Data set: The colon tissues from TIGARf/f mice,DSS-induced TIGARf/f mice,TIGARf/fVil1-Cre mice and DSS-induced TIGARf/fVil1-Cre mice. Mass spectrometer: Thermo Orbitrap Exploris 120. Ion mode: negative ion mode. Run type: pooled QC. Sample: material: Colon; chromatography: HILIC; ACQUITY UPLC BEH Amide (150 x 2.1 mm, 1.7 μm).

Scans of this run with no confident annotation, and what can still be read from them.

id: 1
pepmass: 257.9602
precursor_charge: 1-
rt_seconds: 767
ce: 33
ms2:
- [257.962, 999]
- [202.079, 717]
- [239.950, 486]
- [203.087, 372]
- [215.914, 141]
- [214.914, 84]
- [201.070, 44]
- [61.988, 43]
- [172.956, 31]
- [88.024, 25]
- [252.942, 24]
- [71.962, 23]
Neutral losses: H2O to 239.950, C3H6 to 215.914. Formula: undetermined. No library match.

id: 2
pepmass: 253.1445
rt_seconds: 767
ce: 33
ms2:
- [209.155, 999, "C13H21O2- (loss of CO2)"]
- [202.079, 397]
- [253.144, 297, "C14H21O4- precursor"]
- [203.086, 191]
- [57.976, 67]
- [171.139, 49, "C10H19O2- (loss of C4H2O2)"]
- [171.103, 37]
[M-H]- of C14H22O4; a weak lead is C=C1C(=O)OC(CCCCCCCC)C1C(=O)O or something close to it.
Candidates for C14H22O4 [M-H]-, with the chance of each: 0.40 C=C1C(=O)OC(CCCCCCCC)C1C(=O)O | 0.60 something else

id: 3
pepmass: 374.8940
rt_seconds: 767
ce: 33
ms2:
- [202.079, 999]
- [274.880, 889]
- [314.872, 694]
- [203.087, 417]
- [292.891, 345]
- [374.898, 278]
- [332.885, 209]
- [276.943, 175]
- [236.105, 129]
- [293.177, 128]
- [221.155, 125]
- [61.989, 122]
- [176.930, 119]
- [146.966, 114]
Neutral losses: C2H2O to 332.885, C2H4O2 to 314.872. Formula: undetermined. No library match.
